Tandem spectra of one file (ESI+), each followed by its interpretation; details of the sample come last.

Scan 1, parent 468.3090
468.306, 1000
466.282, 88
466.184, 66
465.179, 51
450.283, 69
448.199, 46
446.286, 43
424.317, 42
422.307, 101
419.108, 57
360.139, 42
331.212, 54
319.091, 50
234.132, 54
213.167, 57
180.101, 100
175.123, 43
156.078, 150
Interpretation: Tentative composition C24H42N3O6+. A better scan would help confirm this. Observed at 241 s.

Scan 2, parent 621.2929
621.286, 1000 C33H41N4O8+ (precursor)
619.344, 265
605.297, 320
604.295, 249
603.279, 937 C33H39N4O7+ (loss of H2O)
578.304, 336
577.300, 557 C32H41N4O6+ (loss of CO2)
463.200, 257
452.222, 787
339.137, 605
338.122, 253 C16H20NO7+
337.122, 352 C24H17O2+
313.155, 332 C18H21N2O3+
311.143, 632
297.124, 462 C17H17N2O3+
291.175, 379 C21H23O+
279.115, 281
166.086, 545 C9H12NO2+
Interpretation: Ion C33H41N4O8+, likely [M+H]+ of C33H40N4O8; structure open. A better scan would help confirm this. Observed at 238 s.

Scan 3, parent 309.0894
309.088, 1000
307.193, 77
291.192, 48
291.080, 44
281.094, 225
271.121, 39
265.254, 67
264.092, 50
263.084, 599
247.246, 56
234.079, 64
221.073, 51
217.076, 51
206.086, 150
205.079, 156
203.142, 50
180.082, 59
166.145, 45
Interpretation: The ion is C17H13N2O4+. A better scan would help confirm this. Observed at 236 s.

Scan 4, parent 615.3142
615.317, 1000 C33H44N4NaO6+ (precursor)
613.305, 581
613.232, 144
612.396, 117
612.307, 878
593.297, 111
491.239, 264
490.237, 297
366.158, 106 C22H21N3NaO+
365.149, 247
325.152, 111
321.154, 119
243.024, 106
227.152, 125
202.086, 117
198.103, 131 C12H12N3+
171.118, 111 C13H15+
118.068, 111
Interpretation: Tentative composition C33H44N4NaO6+. A better scan would help confirm this. Observed at 248 s.
Ranked candidates for C33H44N4O6 [M+Na]+: Urobilinogen, CCC1=C(C)C(Cc2[nH]c(Cc3[nH]c(CC4NC(=O)C(C)=C4CC)c(C)c3CCC(=O)O)c(CCC(=O)O)c2C)NC1=O, p=29%; other, p=71%

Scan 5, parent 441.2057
441.202, 577 C24H29N2O6+ (precursor)
439.230, 80
422.246, 67
400.194, 60
396.250, 60
369.139, 65
323.155, 65 C23H19N2+
315.115, 65
287.074, 94
265.156, 261
248.130, 118 C14H18NO3+
186.054, 56 C11H8NO2+
178.058, 90
177.056, 1000 C10H9O3+
146.035, 68
145.031, 288
144.986, 60 C3HN2O5+
136.835, 65
Interpretation: [M+H]+ of C24H28N2O6; probably Diferuloyl putrescine, COc1cc(C=CC(=O)NCCCCNC(=O)C=Cc2ccc(O)c(OC)c2)ccc1O or a near isomer. Observed at 239 s.
Ranked candidates for C24H28N2O6 [M+H]+: Diferuloyl putrescine, COc1cc(C=CC(=O)NCCCCNC(=O)C=Cc2ccc(O)c(OC)c2)ccc1O, p=32%; COc1ccc(C=CC(=O)NCCCCNC(=O)C=Cc2ccc(OC)c(O)c2)cc1O, p=6%; other, p=62%

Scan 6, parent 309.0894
309.089, 1000 C17H13N2O4+ (precursor)
307.261, 42
307.174, 27
296.283, 29
291.077, 40 C17H11N2O3+ (loss of H2O)
282.099, 25
281.094, 172 C16H13N2O3+ (loss of CO)
278.793, 26
264.086, 43
263.083, 590 C16H11N2O2+ (loss of CH2O2)
235.093, 78
217.084, 29
208.075, 44 C14H10NO+
207.090, 117 C14H11N2+
206.086, 126
190.110, 30
149.131, 55
109.108, 25
Interpretation: Ion C17H13N2O4+, likely [M+H]+ of C17H12N2O4; structure open. A better scan would help confirm this. Observed at 237 s.
Ranked candidates for C17H12N2O4 [M+H]+: Flazin, O=C(O)c1cc2c([nH]c3ccccc32)c(-c2ccc(CO)o2)n1, p=39%; Chaetominedione, O=c1[nH]c(O)c2cc3ccccc3nc2c1-c1ccc(CO)o1, p=5%; other, p=56%

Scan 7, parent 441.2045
441.203, 533 C24H29N2O6+ (precursor)
439.180, 142
434.718, 59
400.775, 75
395.167, 61
355.894, 77
338.194, 65
293.117, 65 C19H17O3+
291.136, 130
267.173, 100 C19H23O+
265.159, 446 C19H21O+
254.001, 67
194.123, 80
178.057, 130
177.056, 1000 C10H9O3+
145.030, 234 C9H5O2+
107.052, 79
84.957, 57
Interpretation: [M+H]+ of C24H28N2O6; probably Diferuloyl putrescine, COc1cc(C=CC(=O)NCCCCNC(=O)C=Cc2ccc(O)c(OC)c2)ccc1O or a near isomer. Likely class: Cinnamic acids and derivatives. Observed at 238 s.
Ranked candidates for C24H28N2O6 [M+H]+: Diferuloyl putrescine, COc1cc(C=CC(=O)NCCCCNC(=O)C=Cc2ccc(O)c(OC)c2)ccc1O, p=43%; COc1ccc(C=CC(=O)NCCCCNC(=O)C=Cc2ccc(OC)c(O)c2)cc1O, p=8%; other, p=49%

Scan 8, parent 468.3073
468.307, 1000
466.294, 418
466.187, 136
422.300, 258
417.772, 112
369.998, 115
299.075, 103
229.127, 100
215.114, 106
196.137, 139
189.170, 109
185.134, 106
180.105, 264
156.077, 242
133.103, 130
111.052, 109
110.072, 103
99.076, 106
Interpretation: Tentative composition C24H42N3O6+. A better scan would help confirm this. Observed at 233 s.

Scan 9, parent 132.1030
132.103, 985 C6H14NO2+ (precursor)
122.021, 110
121.032, 46
119.018, 44
114.055, 49
113.966, 41
99.018, 53
86.096, 1000 C5H12N+ (loss of CH2O2)
Interpretation: [M+H]+ of C6H13NO2; a weak lead is Leucine, CC(C)CC(N)C(=O)O or something close to it. Likely class: Carboxylic acids and derivatives. Observed at 227 s.
Ranked candidates for C6H13NO2 [M+H]+: Leucine, CC(C)CC(N)C(=O)O, p=59%; Isoleucine, CCC(C)C(N)C(=O)O, p=6%; other, p=35%

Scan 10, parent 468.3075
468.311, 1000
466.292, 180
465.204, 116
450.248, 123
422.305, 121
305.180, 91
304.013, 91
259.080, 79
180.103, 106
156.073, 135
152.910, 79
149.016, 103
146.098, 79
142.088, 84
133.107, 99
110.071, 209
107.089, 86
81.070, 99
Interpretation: Tentative composition C24H42N3O6+. A better scan would help confirm this. Observed at 241 s.

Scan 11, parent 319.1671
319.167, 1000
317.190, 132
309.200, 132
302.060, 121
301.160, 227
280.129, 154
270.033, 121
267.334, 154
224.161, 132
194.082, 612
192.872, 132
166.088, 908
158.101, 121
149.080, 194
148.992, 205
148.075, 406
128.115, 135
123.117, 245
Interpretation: The ion is C17H23N2O4+. A better scan would help confirm this. Observed at 219 s.

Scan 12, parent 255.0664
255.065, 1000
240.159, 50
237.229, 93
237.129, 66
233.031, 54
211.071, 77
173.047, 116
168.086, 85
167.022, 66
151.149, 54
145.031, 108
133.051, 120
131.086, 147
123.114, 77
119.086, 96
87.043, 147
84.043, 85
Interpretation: Tentative composition C15H11O4+. A better scan would help confirm this. Observed at 225 s.

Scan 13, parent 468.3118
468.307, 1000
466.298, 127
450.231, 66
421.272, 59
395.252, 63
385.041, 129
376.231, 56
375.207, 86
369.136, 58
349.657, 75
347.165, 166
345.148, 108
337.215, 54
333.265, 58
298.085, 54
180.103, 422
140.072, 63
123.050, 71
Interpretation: Tentative composition C24H42N3O6+. A better scan would help confirm this. Observed at 243 s.

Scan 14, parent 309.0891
309.089, 1000 C17H13N2O4+ (precursor)
307.140, 46
292.080, 45
285.148, 33
281.096, 185
264.088, 55
263.239, 37
263.084, 654 C16H11N2O2+ (loss of CH2O2)
247.243, 32
235.089, 61
234.081, 32
208.099, 36
207.090, 61
206.086, 131
205.077, 102 C14H9N2+
204.070, 58
180.083, 87 C13H10N+
179.072, 36
Interpretation: Ion C17H13N2O4+, likely [M+H]+ of C17H12N2O4; structure open. A better scan would help confirm this. Observed at 237 s.
Ranked candidates for C17H12N2O4 [M+H]+: Flazin, O=C(O)c1cc2c([nH]c3ccccc32)c(-c2ccc(CO)o2)n1, p=39%; Chaetominedione, O=c1[nH]c(O)c2cc3ccccc3nc2c1-c1ccc(CO)o1, p=3%; other, p=58%

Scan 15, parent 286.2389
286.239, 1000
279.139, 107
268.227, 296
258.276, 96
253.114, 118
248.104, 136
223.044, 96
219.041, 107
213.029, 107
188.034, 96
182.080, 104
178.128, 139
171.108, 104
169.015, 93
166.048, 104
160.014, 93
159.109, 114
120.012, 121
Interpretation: Tentative composition C16H32NO3+. A better scan would help confirm this. Observed at 227 s.

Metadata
Species: Mus musculus
Instrument: maXis
Genotype: Cd8a knockout
Antibiotics: none
Health: obese, CD8KO
Extract: ethanol-water (9:1)
Strain: C57Bl/6
Material: feces
Treatment: normal chow diet
Method: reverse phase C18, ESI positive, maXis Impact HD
Time: 6 months
Dataset: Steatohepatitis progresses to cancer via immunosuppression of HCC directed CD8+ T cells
